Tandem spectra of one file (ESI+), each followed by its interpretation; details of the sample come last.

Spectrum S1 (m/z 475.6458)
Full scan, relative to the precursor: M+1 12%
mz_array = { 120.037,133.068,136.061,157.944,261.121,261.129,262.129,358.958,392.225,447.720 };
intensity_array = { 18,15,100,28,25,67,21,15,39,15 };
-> Likely multiply charged ion. Another ion of the same compound would help confirm this. Observed at 574 s. CE 15.

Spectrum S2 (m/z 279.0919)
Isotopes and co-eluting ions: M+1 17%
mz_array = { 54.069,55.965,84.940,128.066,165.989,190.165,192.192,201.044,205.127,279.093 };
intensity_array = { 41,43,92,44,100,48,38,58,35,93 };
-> Best ion formula, uncertain: C18H16OP+. A better scan would help confirm this. Much of the strong signal is not assigned to this ion. Observed at 571 s. CE 15.

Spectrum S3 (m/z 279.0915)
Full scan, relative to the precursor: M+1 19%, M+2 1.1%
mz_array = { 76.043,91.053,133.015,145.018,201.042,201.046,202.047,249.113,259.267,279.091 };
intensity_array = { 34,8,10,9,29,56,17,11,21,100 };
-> [M+H]+ of C18H15OP; best candidate, uncertain: Triphenylphosphine oxide, O=P(c1ccccc1)(c1ccccc1)c1ccccc1. Observed at 570 s. CE 15.

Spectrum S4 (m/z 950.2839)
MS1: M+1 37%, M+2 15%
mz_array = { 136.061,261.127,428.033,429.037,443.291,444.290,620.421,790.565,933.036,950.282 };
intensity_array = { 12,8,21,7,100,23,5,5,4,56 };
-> Tentatively dodecanoyl-CoA, CCCCCCCCCCCC(=O)SCCNC(=O)CCNC(=O)C(O)C(C)(C)COP(=O)(O)OP(=O)(O)OCC1OC(n2cnc3c(N)ncnc32)C(O)C1OP(=O)(O)O or a related isomer (C33H58N7O17P3S, [M+H]+). Class: Fatty Acyls. Observed at 577 s. CE 15.
Possible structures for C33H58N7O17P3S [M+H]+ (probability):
  dodecanoyl-CoA, CCCCCCCCCCCC(=O)SCCNC(=O)CCNC(=O)C(O)C(C)(C)COP(=O)(O)OP(=O)(O)OCC1OC(n2cnc3c(N)ncnc32)C(O)C1OP(=O)(O)O: 0.21
  CC(C)CCCCCCCCC(=O)SCCNC(=O)CCNC(=O)C(O)C(C)(C)COP(=O)(O)OP(=O)(O)OCC1OC(n2cnc3c(N)ncnc32)C(O)C1OP(=O)(O)O: 0.04
  CCCCCC(C)CCCCC(=O)SCCNC(=O)CCNC(=O)C(O)C(C)(C)COP(=O)(O)OP(=O)(O)OCC1OC(n2cnc3c(N)ncnc32)C(O)C1OP(=O)(O)O: 0.03
  something else: 0.72

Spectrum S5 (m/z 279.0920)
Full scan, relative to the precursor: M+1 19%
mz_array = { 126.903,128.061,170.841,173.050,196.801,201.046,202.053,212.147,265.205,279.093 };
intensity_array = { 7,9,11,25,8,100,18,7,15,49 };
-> Ion C18H16OP+, likely [M+H]+ of C18H15OP; structure open. A better scan would help confirm this. Observed at 572 s. CE 15.
Possible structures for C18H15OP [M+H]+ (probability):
  Triphenylphosphine oxide, O=P(c1ccccc1)(c1ccccc1)c1ccccc1: 0.10
  something else: 0.90
Annotated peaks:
  279.093: C18H16OP+ (precursor)
  201.046: C12H10OP+ loss of C6H6

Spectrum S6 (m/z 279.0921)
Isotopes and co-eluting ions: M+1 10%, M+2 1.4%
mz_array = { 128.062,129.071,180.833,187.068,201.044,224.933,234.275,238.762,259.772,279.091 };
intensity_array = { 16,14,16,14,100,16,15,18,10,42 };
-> [M+H]+ of C18H15OP; best candidate, uncertain: Triphenylphosphine oxide, O=P(c1ccccc1)(c1ccccc1)c1ccccc1. Class: Benzene and substituted derivatives. Observed at 569 s. CE 15.
Possible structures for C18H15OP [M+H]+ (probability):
  Triphenylphosphine oxide, O=P(c1ccccc1)(c1ccccc1)c1ccccc1: 0.62
  something else: 0.38
Annotated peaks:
  279.091: C18H16OP+ (precursor)
  201.044: C12H10OP+ loss of C6H6

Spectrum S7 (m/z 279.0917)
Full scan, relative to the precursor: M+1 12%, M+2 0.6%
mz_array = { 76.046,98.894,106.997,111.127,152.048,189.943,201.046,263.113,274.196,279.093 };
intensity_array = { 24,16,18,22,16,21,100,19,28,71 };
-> [M+H]+ of C18H15OP; best candidate, uncertain: Triphenylphosphine oxide, O=P(c1ccccc1)(c1ccccc1)c1ccccc1. Much of the strong signal is not assigned to this ion. Observed at 566 s. CE 15.

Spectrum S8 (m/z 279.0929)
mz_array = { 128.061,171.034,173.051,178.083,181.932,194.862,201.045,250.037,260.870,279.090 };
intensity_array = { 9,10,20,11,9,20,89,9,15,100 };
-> [M+H]+ of C18H15OP; best candidate, uncertain: Triphenylphosphine oxide, O=P(c1ccccc1)(c1ccccc1)c1ccccc1. Observed at 565 s. CE 15.
Possible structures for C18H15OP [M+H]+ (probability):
  Triphenylphosphine oxide, O=P(c1ccccc1)(c1ccccc1)c1ccccc1: 0.62
  something else: 0.38
Annotated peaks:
  279.090: C18H16OP+ (precursor)
  201.045: C12H10OP+ loss of C6H6

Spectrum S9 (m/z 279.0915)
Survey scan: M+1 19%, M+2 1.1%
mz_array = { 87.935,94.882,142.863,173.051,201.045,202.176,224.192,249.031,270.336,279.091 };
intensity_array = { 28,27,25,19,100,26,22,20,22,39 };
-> [M+H]+ of C18H15OP; best candidate, uncertain: Triphenylphosphine oxide, O=P(c1ccccc1)(c1ccccc1)c1ccccc1. Much of the strong signal is not assigned to this ion. Observed at 570 s. CE 15.

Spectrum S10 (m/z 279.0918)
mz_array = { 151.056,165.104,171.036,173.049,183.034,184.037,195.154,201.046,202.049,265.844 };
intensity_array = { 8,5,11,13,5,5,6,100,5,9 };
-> Likely Triphenylphosphine oxide, O=P(c1ccccc1)(c1ccccc1)c1ccccc1 (C18H15OP, [M+H]+). Observed at 563 s. CE 15.
Possible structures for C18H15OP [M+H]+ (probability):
  Triphenylphosphine oxide, O=P(c1ccccc1)(c1ccccc1)c1ccccc1: 0.71
  something else: 0.29
Annotated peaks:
  201.046: C12H10OP+ from *P(=O)(c1ccccc1)c1ccccc1

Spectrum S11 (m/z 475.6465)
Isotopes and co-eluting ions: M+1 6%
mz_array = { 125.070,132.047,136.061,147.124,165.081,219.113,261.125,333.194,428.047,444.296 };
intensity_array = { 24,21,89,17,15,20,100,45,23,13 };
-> Likely multiply charged ion. Another ion of the same compound would help confirm this. Observed at 577 s. CE 15.

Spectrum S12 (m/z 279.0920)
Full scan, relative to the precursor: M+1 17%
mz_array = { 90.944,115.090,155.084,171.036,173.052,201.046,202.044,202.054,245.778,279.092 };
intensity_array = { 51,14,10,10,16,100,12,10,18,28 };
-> [M+H]+ of C18H15OP; best candidate, uncertain: Triphenylphosphine oxide, O=P(c1ccccc1)(c1ccccc1)c1ccccc1. Observed at 573 s. CE 15.
Possible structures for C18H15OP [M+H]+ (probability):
  Triphenylphosphine oxide, O=P(c1ccccc1)(c1ccccc1)c1ccccc1: 0.62
  something else: 0.38
Annotated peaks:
  279.092: C18H16OP+ (precursor)
  201.046: C12H10OP+ loss of C6H6

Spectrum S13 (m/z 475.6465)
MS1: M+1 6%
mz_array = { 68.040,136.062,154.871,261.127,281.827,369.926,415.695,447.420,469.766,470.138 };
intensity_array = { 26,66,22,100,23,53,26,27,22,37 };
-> Likely multiply charged ion. Another ion of the same compound would help confirm this. Observed at 576 s. CE 15.

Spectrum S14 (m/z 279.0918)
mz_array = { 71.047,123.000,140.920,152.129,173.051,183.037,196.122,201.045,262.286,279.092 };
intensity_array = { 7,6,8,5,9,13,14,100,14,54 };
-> [M+H]+ of C18H15OP; best candidate, uncertain: Triphenylphosphine oxide, O=P(c1ccccc1)(c1ccccc1)c1ccccc1. Class: Benzene and substituted derivatives. Observed at 563 s. CE 15.
Possible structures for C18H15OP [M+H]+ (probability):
  Triphenylphosphine oxide, O=P(c1ccccc1)(c1ccccc1)c1ccccc1: 0.68
  something else: 0.32
Annotated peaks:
  279.092: C18H16OP+ (precursor)
  201.045: C12H10OP+ loss of C6H6
  123.000: C6H4OP+

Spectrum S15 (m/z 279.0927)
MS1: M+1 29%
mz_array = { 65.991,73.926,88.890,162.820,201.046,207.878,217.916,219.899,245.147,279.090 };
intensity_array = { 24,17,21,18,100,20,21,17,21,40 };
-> [M+H]+ of C18H15OP; best candidate, uncertain: Triphenylphosphine oxide, O=P(c1ccccc1)(c1ccccc1)c1ccccc1. Much of the strong signal is not assigned to this ion. Observed at 569 s. CE 15.

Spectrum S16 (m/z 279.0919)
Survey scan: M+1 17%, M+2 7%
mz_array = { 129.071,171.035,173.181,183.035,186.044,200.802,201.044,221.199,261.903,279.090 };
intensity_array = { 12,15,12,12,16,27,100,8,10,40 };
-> [M+H]+ of C18H15OP; best candidate, uncertain: Triphenylphosphine oxide, O=P(c1ccccc1)(c1ccccc1)c1ccccc1. Class: Benzene and substituted derivatives. Observed at 568 s. CE 15.
Possible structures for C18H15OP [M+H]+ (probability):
  Triphenylphosphine oxide, O=P(c1ccccc1)(c1ccccc1)c1ccccc1: 0.62
  something else: 0.38
Annotated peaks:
  279.090: C18H16OP+ (precursor)
  201.044: C12H10OP+ loss of C6H6

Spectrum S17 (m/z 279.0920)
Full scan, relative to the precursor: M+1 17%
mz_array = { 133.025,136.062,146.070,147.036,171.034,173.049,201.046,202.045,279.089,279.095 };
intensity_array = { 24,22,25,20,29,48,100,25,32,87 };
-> [M+H]+ of C18H15OP; best candidate, uncertain: Triphenylphosphine oxide, O=P(c1ccccc1)(c1ccccc1)c1ccccc1. Class: Benzene and substituted derivatives. Observed at 573 s. CE 15.
Possible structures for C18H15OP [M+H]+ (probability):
  Triphenylphosphine oxide, O=P(c1ccccc1)(c1ccccc1)c1ccccc1: 0.62
  something else: 0.38
Annotated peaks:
  279.095: C18H16OP+ (precursor)
  201.046: C12H10OP+ loss of C6H6

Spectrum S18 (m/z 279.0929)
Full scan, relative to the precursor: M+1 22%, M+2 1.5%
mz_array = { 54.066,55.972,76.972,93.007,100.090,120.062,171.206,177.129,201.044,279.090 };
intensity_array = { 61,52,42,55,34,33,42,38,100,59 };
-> The ion is C18H16OP+. A better scan would help confirm this. Much of the strong signal is not assigned to this ion. Observed at 571 s. CE 15.

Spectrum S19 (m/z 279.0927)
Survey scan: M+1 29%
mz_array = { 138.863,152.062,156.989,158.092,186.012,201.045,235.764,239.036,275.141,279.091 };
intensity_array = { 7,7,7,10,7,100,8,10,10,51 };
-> [M+H]+ of C18H15OP; best candidate, uncertain: Triphenylphosphine oxide, O=P(c1ccccc1)(c1ccccc1)c1ccccc1. Observed at 569 s. CE 15.
Possible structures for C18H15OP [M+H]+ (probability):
  Triphenylphosphine oxide, O=P(c1ccccc1)(c1ccccc1)c1ccccc1: 0.62
  something else: 0.38
Annotated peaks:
  279.091: C18H16OP+ (precursor)
  201.045: C12H10OP+ loss of C6H6

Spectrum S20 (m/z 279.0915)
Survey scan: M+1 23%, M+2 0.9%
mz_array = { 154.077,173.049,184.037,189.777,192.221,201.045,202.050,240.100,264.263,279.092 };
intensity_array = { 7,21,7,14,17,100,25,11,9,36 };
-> [M+H]+ of C18H15OP; best candidate, uncertain: Triphenylphosphine oxide, O=P(c1ccccc1)(c1ccccc1)c1ccccc1. A better scan would help confirm this. Observed at 562 s. CE 15.
Possible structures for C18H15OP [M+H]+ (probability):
  Triphenylphosphine oxide, O=P(c1ccccc1)(c1ccccc1)c1ccccc1: 0.70
  something else: 0.30
Annotated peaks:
  279.092: C18H16OP+ (precursor)
  201.045: C12H10OP+ loss of C6H6

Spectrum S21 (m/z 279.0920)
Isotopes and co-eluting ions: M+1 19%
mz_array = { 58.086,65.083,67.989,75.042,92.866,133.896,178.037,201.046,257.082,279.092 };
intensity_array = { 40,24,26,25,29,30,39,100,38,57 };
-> The ion is C18H16OP+. A better scan would help confirm this. Much of the strong signal is not assigned to this ion. Observed at 572 s. CE 15.

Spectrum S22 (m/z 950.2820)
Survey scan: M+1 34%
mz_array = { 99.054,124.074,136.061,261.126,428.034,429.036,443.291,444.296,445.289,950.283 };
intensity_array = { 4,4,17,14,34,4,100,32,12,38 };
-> Tentatively dodecanoyl-CoA, CCCCCCCCCCCC(=O)SCCNC(=O)CCNC(=O)C(O)C(C)(C)COP(=O)(O)OP(=O)(O)OCC1OC(n2cnc3c(N)ncnc32)C(O)C1OP(=O)(O)O or a related isomer (C33H58N7O17P3S, [M+H]+). Observed at 575 s. CE 15.
Possible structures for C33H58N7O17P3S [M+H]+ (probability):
  dodecanoyl-CoA, CCCCCCCCCCCC(=O)SCCNC(=O)CCNC(=O)C(O)C(C)(C)COP(=O)(O)OP(=O)(O)OCC1OC(n2cnc3c(N)ncnc32)C(O)C1OP(=O)(O)O: 0.21
  CC(C)CCCCCCCCC(=O)SCCNC(=O)CCNC(=O)C(O)C(C)(C)COP(=O)(O)OP(=O)(O)OCC1OC(n2cnc3c(N)ncnc32)C(O)C1OP(=O)(O)O: 0.04
  CCCCCC(C)CCCCC(=O)SCCNC(=O)CCNC(=O)C(O)C(C)(C)COP(=O)(O)OP(=O)(O)OCC1OC(n2cnc3c(N)ncnc32)C(O)C1OP(=O)(O)O: 0.03
  something else: 0.72
Annotated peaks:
  950.283: C33H59N7O17P3S+ (precursor)
  99.054: C4H7N2O+

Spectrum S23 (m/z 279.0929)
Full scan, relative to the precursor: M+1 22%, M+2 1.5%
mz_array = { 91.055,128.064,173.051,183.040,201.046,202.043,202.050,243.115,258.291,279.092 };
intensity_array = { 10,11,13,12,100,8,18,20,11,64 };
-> [M+H]+ of C18H15OP; best candidate, uncertain: Triphenylphosphine oxide, O=P(c1ccccc1)(c1ccccc1)c1ccccc1. Observed at 571 s. CE 15.
Possible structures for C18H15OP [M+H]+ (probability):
  Triphenylphosphine oxide, O=P(c1ccccc1)(c1ccccc1)c1ccccc1: 0.62
  something else: 0.38
Annotated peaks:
  279.092: C18H16OP+ (precursor)
  201.046: C12H10OP+ loss of C6H6

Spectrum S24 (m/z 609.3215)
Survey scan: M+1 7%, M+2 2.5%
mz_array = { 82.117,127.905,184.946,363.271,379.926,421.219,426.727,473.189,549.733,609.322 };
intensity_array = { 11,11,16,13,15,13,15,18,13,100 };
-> No confident match or formula. Observed at 564 s. CE 15.

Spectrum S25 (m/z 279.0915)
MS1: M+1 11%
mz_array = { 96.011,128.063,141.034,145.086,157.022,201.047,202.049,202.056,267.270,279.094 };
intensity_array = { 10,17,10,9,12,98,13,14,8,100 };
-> [M+H]+ of C18H15OP; best candidate, uncertain: Triphenylphosphine oxide, O=P(c1ccccc1)(c1ccccc1)c1ccccc1. Observed at 567 s. CE 15.
Possible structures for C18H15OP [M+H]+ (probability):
  Triphenylphosphine oxide, O=P(c1ccccc1)(c1ccccc1)c1ccccc1: 0.62
  something else: 0.38
Annotated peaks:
  279.094: C18H16OP+ (precursor)
  201.047: C12H10OP+ loss of C6H6

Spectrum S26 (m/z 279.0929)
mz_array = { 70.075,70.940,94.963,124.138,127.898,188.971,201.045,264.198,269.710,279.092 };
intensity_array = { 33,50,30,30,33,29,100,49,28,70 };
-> The ion is C18H16OP+. A better scan would help confirm this. Much of the strong signal is not assigned to this ion. Observed at 565 s. CE 15.

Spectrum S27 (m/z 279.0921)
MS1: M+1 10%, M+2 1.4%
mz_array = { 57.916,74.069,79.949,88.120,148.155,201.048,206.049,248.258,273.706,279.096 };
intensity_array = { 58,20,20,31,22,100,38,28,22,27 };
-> Best ion formula, uncertain: C18H16OP+. Much of the strong signal is not assigned to this ion. Observed at 569 s. CE 15.

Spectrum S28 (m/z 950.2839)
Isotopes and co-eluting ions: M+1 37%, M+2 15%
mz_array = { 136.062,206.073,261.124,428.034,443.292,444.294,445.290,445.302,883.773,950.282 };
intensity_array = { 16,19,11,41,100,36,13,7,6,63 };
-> Ion C33H59N7O17P3S+, likely [M+H]+ of C33H58N7O17P3S; structure open. Observed at 576 s. CE 15.
Possible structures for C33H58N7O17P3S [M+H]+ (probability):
  dodecanoyl-CoA, CCCCCCCCCCCC(=O)SCCNC(=O)CCNC(=O)C(O)C(C)(C)COP(=O)(O)OP(=O)(O)OCC1OC(n2cnc3c(N)ncnc32)C(O)C1OP(=O)(O)O: 0.38
  3-methylundecanoyl-CoA, CCCCCCCCC(C)CC(=O)SCCNC(=O)CCNC(=O)C(O)C(C)(C)COP(=O)(O)OP(=O)(O)OCC1OC(n2cnc3c(N)ncnc32)C(O)C1OP(=O)(O)O: 0.09
  CC(C)CCCCCCCCC(=O)SCCNC(=O)CCNC(=O)C(O)C(C)(C)COP(=O)(O)OP(=O)(O)OCC1OC(n2cnc3c(N)ncnc32)C(O)C1OP(=O)(O)O: 0.07
  CCC(C)CCCCCCCC(=O)SCCNC(=O)CCNC(=O)C(O)C(C)(C)COP(=O)(O)OP(=O)(O)OCC1OC(n2cnc3c(N)ncnc32)C(O)C1OP(=O)(O)O: 0.04
  something else: 0.42

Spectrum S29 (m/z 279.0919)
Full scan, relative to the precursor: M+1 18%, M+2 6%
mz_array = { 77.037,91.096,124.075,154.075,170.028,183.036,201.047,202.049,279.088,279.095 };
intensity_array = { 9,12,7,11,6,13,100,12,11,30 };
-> [M+H]+ of C18H15OP; best candidate, uncertain: Triphenylphosphine oxide, O=P(c1ccccc1)(c1ccccc1)c1ccccc1. Class: Benzene and substituted derivatives. Observed at 577 s. CE 15.
Possible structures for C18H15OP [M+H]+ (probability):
  Triphenylphosphine oxide, O=P(c1ccccc1)(c1ccccc1)c1ccccc1: 0.66
  something else: 0.34
Annotated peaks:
  279.095: C18H16OP+ (precursor)
  201.047: C12H10OP+ loss of C6H6

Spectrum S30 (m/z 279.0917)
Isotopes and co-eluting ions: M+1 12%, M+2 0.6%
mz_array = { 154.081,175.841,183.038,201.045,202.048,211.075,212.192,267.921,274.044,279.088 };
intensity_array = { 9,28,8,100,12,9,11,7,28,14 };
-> [M+H]+ of C18H15OP; best candidate, uncertain: Triphenylphosphine oxide, O=P(c1ccccc1)(c1ccccc1)c1ccccc1. Class: Benzene and substituted derivatives. Observed at 566 s. CE 15.
Possible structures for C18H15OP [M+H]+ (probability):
  Triphenylphosphine oxide, O=P(c1ccccc1)(c1ccccc1)c1ccccc1: 0.62
  something else: 0.38
Annotated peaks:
  201.045: C12H10OP+ loss of C6H6

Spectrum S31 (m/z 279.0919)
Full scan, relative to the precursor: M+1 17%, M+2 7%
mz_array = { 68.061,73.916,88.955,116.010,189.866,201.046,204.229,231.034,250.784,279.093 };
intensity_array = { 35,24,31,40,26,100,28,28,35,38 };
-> [M+H]+ of C18H15OP; best candidate, uncertain: Triphenylphosphine oxide, O=P(c1ccccc1)(c1ccccc1)c1ccccc1. Much of the strong signal is not assigned to this ion. Observed at 568 s. CE 15.

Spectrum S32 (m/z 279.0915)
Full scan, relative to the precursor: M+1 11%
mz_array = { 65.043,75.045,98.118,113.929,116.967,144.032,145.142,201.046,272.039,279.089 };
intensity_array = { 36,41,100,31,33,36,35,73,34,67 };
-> Best ion formula, uncertain: C18H16OP+. A better scan would help confirm this. Much of the strong signal is not assigned to this ion. Observed at 567 s. CE 15.

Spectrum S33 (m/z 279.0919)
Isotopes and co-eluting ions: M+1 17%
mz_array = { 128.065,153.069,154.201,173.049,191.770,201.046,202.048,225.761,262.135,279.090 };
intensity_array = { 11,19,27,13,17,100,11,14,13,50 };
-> [M+H]+ of C18H15OP; best candidate, uncertain: Triphenylphosphine oxide, O=P(c1ccccc1)(c1ccccc1)c1ccccc1. Observed at 572 s. CE 15.

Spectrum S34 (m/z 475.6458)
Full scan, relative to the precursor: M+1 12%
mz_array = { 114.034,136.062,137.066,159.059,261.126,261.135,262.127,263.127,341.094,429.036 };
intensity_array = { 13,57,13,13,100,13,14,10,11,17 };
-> Likely multiply charged ion. Another ion of the same compound would help confirm this. Observed at 576 s. CE 15.

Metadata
Instrument: Waters SYNAPT G2-S
